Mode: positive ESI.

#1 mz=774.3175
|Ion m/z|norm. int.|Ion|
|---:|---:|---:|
|137.0592|5|C8H9O2+|
|145.0283|4||
|149.0594|6|C9H9O2+|
|151.0753|3||
|161.0597|3||
|165.0545|2||
|175.0386|11|C10H7O3+|
|177.0544|100|C10H9O3+|
|179.0698|10|C10H11O3+|
|201.0542|17|C12H9O3+|
|231.0646|4||
|305.0810|3||
|321.0969|4|C16H17O7+|
|325.1063|33|C19H17O5+|
|337.1067|12|C20H17O5+|
|355.1170|27|C20H19O6+|
|373.1253|8||
|469.1506|3||
|487.1585|3||
|499.1609|2||
|517.1712|3||
|535.1794|4||
Ion C35H52NO18+, likely [M+NH4]+ of C35H48O18; structure open. Confidence 0.81. RT = 4.4 min

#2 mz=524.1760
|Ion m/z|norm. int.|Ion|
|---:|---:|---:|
|64.0070|2||
|93.9566|3||
|115.0390|3||
|127.0391|4|C6H7O3+|
|145.0490|3||
|174.8672|3||
|177.1640|6|C13H21+|
|204.0658|8|C11H10NO3+|
|213.1118|3||
|213.1852|4||
|239.1039|3||
|258.1122|18|C15H16NO3+|
|276.1223|100|C15H18NO4+|
|312.8825|3||
|477.5661|3||
|504.0011|3||
|524.1735|21|C24H30NO12+ precursor|
Ion formula probably C24H30NO12+. This scan alone may not settle the call. Confidence 0.78. RT = 4.4 min

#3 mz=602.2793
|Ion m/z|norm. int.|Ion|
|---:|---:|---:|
|167.0700|2||
|190.0862|1||
|207.0647|6|C11H11O4+|
|234.1119|100|C13H16NO3+|
|396.1644|62|C19H26NO8+|
|405.1891|1||
Ion formula probably C28H44NO13+. This scan alone may not settle the call. Confidence 0.85. RT = 4.3 min

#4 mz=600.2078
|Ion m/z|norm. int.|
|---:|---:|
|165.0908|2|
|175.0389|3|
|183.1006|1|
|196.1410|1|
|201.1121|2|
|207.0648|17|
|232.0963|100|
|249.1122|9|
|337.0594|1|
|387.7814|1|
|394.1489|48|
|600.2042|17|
Tentative formulas, best first: C30H34NO12+ (87% of fragment height). Under C30H34NO12+: fragment formulas: 394.1489 C19H24NO8+, 249.1122 C14H17O4+, 232.0963 C13H14NO3+, 207.0648 C11H11O4+. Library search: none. RT = 4.5 min

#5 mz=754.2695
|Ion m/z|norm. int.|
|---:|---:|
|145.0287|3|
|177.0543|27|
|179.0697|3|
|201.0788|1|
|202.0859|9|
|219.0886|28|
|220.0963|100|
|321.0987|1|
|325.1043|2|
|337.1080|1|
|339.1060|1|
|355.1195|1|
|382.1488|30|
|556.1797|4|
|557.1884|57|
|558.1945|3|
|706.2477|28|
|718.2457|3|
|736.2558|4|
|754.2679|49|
Formula: undetermined. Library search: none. RT = 4.2 min

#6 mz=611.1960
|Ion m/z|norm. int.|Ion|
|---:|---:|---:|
|69.0341|2||
|71.0497|19|C4H7O+|
|85.0288|25|C4H5O2+|
|129.0544|11|C6H9O3+|
|153.0180|6|C7H5O4+|
|171.0287|3||
|177.0543|6|C10H9O3+|
|179.0339|2||
|195.0286|14|C9H7O5+|
|219.0287|5|C11H7O5+|
|245.0441|2||
|263.0544|13|C13H11O6+|
|281.0642|4||
|301.0701|6|C16H13O6+|
|302.0736|6||
|303.0857|100|C16H15O6+|
|315.0849|3||
|327.0863|3||
|345.0964|6|C18H17O7+|
|369.0954|7|C20H17O7+|
|395.1107|4||
|413.1222|6|C22H21O8+|
Tentatively Hesperidin, COc1ccc(C2CC(=O)c3c(O)cc(OC4OC(COC5OC(C)C(O)C(O)C5O)C(O)C(O)C4O)cc3O2)cc1O or a related isomer (C28H34O15, [M+H]+). Confidence 0.50. RT = 4.8 min.
Chance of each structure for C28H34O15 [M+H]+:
  50% Hesperidin, COc1ccc(C2CC(=O)c3c(O)cc(OC4OC(COC5OC(C)C(O)C(O)C5O)C(O)C(O)C4O)cc3O2)cc1O
  15% Neohesperidin, COc1ccc(C2CC(=O)c3c(O)cc(OC4OC(CO)C(O)C(O)C4OC4OC(C)C(O)C(O)C4O)cc3O2)cc1O
  35% something else

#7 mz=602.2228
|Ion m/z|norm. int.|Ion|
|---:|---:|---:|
|167.0701|2||
|207.0649|6|C11H11O4+|
|234.1119|100|C13H16NO3+|
|396.1645|43|C19H26NO8+|
|602.2219|29|C28H37NNaO12+ precursor|
Ion formula probably C28H37NNaO12+. This ion alone may not settle the call. Confidence 0.55. RT = 4.3 min

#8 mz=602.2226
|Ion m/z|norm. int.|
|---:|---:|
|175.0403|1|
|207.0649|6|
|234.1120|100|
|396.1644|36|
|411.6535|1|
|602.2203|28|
Tentative formulas, best first: C30H36NO12+ (90% of fragment height). Under C30H36NO12+: fragments: 396.1644 C19H26NO8+, 234.1120 C13H16NO3+, 207.0649 C11H11O4+. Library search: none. RT = 4.4 min

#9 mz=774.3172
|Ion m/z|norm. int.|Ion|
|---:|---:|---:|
|137.0602|5|C8H9O2+|
|145.0289|4|C9H5O2+|
|149.0598|7|C9H9O2+|
|161.0600|3||
|162.0677|3||
|175.0386|9|C10H7O3+|
|177.0544|100|C10H9O3+|
|179.0701|8|C10H11O3+|
|201.0544|14|C12H9O3+|
|231.0655|3||
|265.0870|3||
|293.0812|3||
|305.0774|2||
|321.0956|5|C16H17O7+|
|325.1064|40|C19H17O5+|
|337.1068|14|C20H17O5+|
|355.1168|37|C20H19O6+|
|373.1268|8|C20H21O7+|
|487.1591|4||
|499.1575|2||
|517.1707|3||
|535.1807|5|C26H31O12+|
Ion C35H52NO18+, likely [M+NH4]+ of C35H48O18; structure open. Confidence 0.81. RT = 4.5 min

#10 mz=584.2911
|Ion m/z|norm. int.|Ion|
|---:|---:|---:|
|55.0555|1||
|91.1014|2||
|95.0857|17|C7H11+|
|97.0289|3||
|106.0421|2||
|109.1014|3||
|121.0289|7|C7H5O2+|
|127.0389|4||
|137.0960|17|C9H13O+|
|155.1064|46|C9H15O2+|
|162.0551|2||
|165.0907|77|C10H13O2+|
|183.1013|57|C10H15O3+|
|201.1117|100|C10H17O4+|
|233.1172|2||
|283.0805|4|C13H15O7+|
|309.1334|4|C16H21O6+|
|327.1434|24||
|345.1540|16|C16H25O8+|
|465.3044|2||
Ion C25H46NO14+, likely [M+NH4]+ of C25H42O14; structure open. This scan alone may not settle the call. Confidence 0.79. RT = 5.0 min

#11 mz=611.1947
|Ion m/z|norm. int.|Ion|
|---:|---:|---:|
|69.0341|4||
|71.0497|17|C4H7O+|
|85.0288|23|C4H5O2+|
|129.0544|10|C6H9O3+|
|153.0186|6|C7H5O4+|
|171.0278|4|C7H7O5+|
|177.0541|7|C10H9O3+|
|179.0335|3||
|195.0285|14|C9H7O5+|
|207.0649|4|C11H11O4+|
|208.0680|3||
|219.0290|5|C11H7O5+|
|263.0547|11|C13H11O6+|
|281.0667|4||
|301.0704|9|C16H13O6+|
|302.0747|10||
|303.0858|100|C16H15O6+|
|315.0858|5|C17H15O6+|
|327.0862|4|C18H15O6+|
|345.0948|6||
|369.0965|10|C20H17O7+|
|413.1237|7|C22H21O8+|
Tentatively Hesperidin, COc1ccc(C2CC(=O)c3c(O)cc(OC4OC(COC5OC(C)C(O)C(O)C5O)C(O)C(O)C4O)cc3O2)cc1O or a related isomer (C28H34O15, [M+H]+). Likely class: Flavonoids. Confidence 0.50. RT = 4.5 min.
Chance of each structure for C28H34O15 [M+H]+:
  50% Hesperidin, COc1ccc(C2CC(=O)c3c(O)cc(OC4OC(COC5OC(C)C(O)C(O)C5O)C(O)C(O)C4O)cc3O2)cc1O
  15% Neohesperidin, COc1ccc(C2CC(=O)c3c(O)cc(OC4OC(CO)C(O)C(O)C4OC4OC(C)C(O)C(O)C4O)cc3O2)cc1O
  35% something else

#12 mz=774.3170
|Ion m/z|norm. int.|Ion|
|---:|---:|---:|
|137.0596|5|C8H9O2+|
|147.0429|3||
|149.0597|7|C9H9O2+|
|161.0595|3||
|162.0676|3||
|171.0009|3||
|175.0390|9|C10H7O3+|
|177.0543|100|C10H9O3+|
|179.0702|8|C10H11O3+|
|201.0544|17|C12H9O3+|
|231.0639|4||
|241.7498|3||
|280.2482|3||
|305.0801|4||
|321.0985|3||
|325.1059|31|C19H17O5+|
|337.1059|10|C20H17O5+|
|355.1167|23|C20H19O6+|
|373.1284|10|C20H21O7+|
|460.2230|3||
|469.1455|3||
|487.1600|5||
Ion C35H52NO18+, likely [M+NH4]+ of C35H48O18; structure open. Confidence 0.81. RT = 4.3 min

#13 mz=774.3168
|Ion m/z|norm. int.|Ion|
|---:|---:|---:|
|137.0594|3||
|145.0281|4||
|149.0595|7|C9H9O2+|
|161.0597|4||
|162.0674|3||
|165.0542|2||
|175.0387|10|C10H7O3+|
|177.0543|100|C10H9O3+|
|179.0702|7|C10H11O3+|
|201.0543|14|C12H9O3+|
|231.0647|3||
|293.0798|3||
|305.0801|3||
|321.0963|5|C16H17O7+|
|325.1064|32|C19H17O5+|
|337.1063|11|C20H17O5+|
|355.1169|28|C20H19O6+|
|373.1279|6|C20H21O7+|
|469.1472|2||
|487.1598|5||
|517.1710|3||
|535.1765|3||
Ion C35H52NO18+, likely [M+NH4]+ of C35H48O18; structure open. Confidence 0.81. RT = 4.5 min

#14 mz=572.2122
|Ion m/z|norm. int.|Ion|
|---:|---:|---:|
|137.0594|1||
|175.0389|6|C10H7O3+|
|177.0538|1||
|186.0909|10|C12H12NO+|
|186.7859|1||
|204.1015|100|C12H14NO2+|
|207.0648|45|C11H11O4+|
|234.1120|30|C13H16NO3+|
|351.1055|3||
|353.4357|1||
|366.1540|79|C18H24NO7+|
|369.1165|1||
|396.1646|10|C19H26NO8+|
|572.2084|33|C29H34NO11+ precursor|
Ion formula probably C29H34NO11+. This scan alone may not settle the call. Confidence 0.69. RT = 4.4 min

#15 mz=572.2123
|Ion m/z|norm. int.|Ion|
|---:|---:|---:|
|177.0543|3||
|204.1015|2||
|207.0646|1||
|234.1120|100|C13H16NO3+|
|366.1540|1||
|396.1645|40|C19H26NO8+|
|572.2114|33|C29H34NO11+ precursor|
Ion formula probably C29H34NO11+. Confidence 0.71. RT = 4.4 min

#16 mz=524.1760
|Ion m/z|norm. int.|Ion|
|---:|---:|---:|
|85.0288|2||
|109.0285|2||
|127.0388|3||
|145.0496|1||
|204.0655|7|C11H10NO3+|
|258.1119|14|C15H16NO3+|
|276.1225|100|C15H18NO4+|
|480.1848|1||
|524.1755|21|C24H30NO12+ precursor|
Ion formula probably C24H30NO12+. This scan alone may not settle the call. Confidence 0.78. RT = 4.4 min

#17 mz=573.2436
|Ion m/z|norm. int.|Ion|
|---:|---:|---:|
|58.0658|100|C3H8N+|
|67.9578|1||
|90.9679|1||
|160.0763|5|C10H10NO+|
|167.0705|2||
|173.0607|2||
|175.0395|2||
|205.1327|10|C12H17N2O+|
|207.0649|24|C11H11O4+|
|315.1709|1||
|324.1228|3||
|351.1074|2||
|366.1322|12|C21H20NO5+|
|387.7493|2||
|408.1471|2||
|573.2421|30|C29H37N2O10+ precursor|
Ion C29H37N2O10+, likely [M+H]+ of C29H36N2O10; structure open. Confidence 0.81. RT = 4.2 min.
Chance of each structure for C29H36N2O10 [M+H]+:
  9% COc1cc(C=CC(=O)OCC2OC(Oc3ccc4[nH]cc(CCN(C)C)c4c3)C(O)C(O)C2O)cc(OC)c1O (in silico)
  6% COc1cc(C=CC(=O)Oc2cccc3[nH]cc(CCN(C)C)c23)cc(OC)c1OC1OC(CO)C(O)C(O)C1O (in silico)
  85% something else

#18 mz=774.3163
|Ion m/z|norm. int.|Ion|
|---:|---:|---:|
|82.8664|3||
|85.0289|4|C4H5O2+|
|145.0280|4||
|149.0595|8|C9H9O2+|
|153.0175|3||
|175.0387|9|C10H7O3+|
|177.0544|100|C10H9O3+|
|179.0699|6|C10H11O3+|
|201.0540|16|C12H9O3+|
|231.0647|6|C13H11O4+|
|293.0807|5|C18H13O4+|
|303.0853|13|C16H15O6+|
|304.0891|10||
|321.0953|5||
|325.1059|33|C19H17O5+|
|337.1115|12|C13H21O10+|
|355.1169|28|C20H19O6+|
|373.1287|6|C20H21O7+|
|469.1473|3||
|487.1598|4||
|517.1713|3||
|535.1838|6||
Ion C35H52NO18+, likely [M+NH4]+ of C35H48O18; structure open. Confidence 0.79. RT = 4.4 min

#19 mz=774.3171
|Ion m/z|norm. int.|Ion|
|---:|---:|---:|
|115.0792|2||
|137.0602|5|C8H9O2+|
|145.0286|4|C9H5O2+|
|149.0596|5|C9H9O2+|
|151.0758|3||
|175.0392|10|C10H7O3+|
|177.0543|100|C10H9O3+|
|179.0699|10|C10H11O3+|
|201.0537|11|C12H9O3+|
|231.0644|2||
|293.0782|3||
|321.0995|3||
|325.1056|26|C19H17O5+|
|337.1076|11|C20H17O5+|
|339.1082|3||
|355.1167|29|C20H19O6+|
|373.1289|6|C20H21O7+|
|458.4398|2||
|469.1519|4||
|487.1621|6||
|535.1810|5|C26H31O12+|
Ion C35H52NO18+, likely [M+NH4]+ of C35H48O18; structure open. Confidence 0.81. RT = 4.3 min

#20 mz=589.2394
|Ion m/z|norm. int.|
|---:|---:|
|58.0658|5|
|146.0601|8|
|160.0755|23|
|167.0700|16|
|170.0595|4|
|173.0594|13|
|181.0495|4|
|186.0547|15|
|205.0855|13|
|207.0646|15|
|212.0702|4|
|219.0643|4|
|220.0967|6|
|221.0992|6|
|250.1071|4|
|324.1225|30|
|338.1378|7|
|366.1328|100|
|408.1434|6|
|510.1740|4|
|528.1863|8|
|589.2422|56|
Tentative formulas, best first: C29H37N2O11+ (93% of fragment height). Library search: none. RT = 4.3 min

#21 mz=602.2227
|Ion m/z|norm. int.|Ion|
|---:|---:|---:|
|207.0648|6|C11H11O4+|
|234.1119|100|C13H16NO3+|
|396.1644|42|C19H26NO8+|
|602.2218|27|C28H37NNaO12+ precursor|
Ion formula probably C28H37NNaO12+. This ion alone may not settle the call. Confidence 0.57. RT = 4.3 min

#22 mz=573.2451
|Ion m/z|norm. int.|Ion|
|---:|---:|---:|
|58.0658|100|C3H8N+|
|160.0754|8|C10H10NO+|
|167.0700|2||
|175.0388|1||
|205.0851|1||
|205.1334|8|C12H17N2O+|
|207.0648|17|C11H11O4+|
|234.1120|2||
|235.1160|4||
|324.1231|4||
|351.1057|1||
|366.1328|8|C21H20NO5+|
|369.1152|1||
|397.1638|1||
|528.1819|1||
|573.2386|22|C29H37N2O10+ precursor|
Ion C29H37N2O10+, likely [M+H]+ of C29H36N2O10; structure open. Confidence 0.81. RT = 4.2 min.
Chance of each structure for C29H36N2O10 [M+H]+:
  9% COc1cc(C=CC(=O)OCC2OC(Oc3ccc4[nH]cc(CCN(C)C)c4c3)C(O)C(O)C2O)cc(OC)c1O (in silico)
  6% COc1cc(C=CC(=O)Oc2cccc3[nH]cc(CCN(C)C)c23)cc(OC)c1OC1OC(CO)C(O)C(O)C1O (in silico)
  85% something else

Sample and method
Sample origin: Citrus hystrix
Instrument: Orbitrap Fusion
Study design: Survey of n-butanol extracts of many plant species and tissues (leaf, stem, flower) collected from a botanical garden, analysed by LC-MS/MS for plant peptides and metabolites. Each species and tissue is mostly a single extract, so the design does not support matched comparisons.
Material: stem
Setting: botanical garden, adult live plants
Dataset: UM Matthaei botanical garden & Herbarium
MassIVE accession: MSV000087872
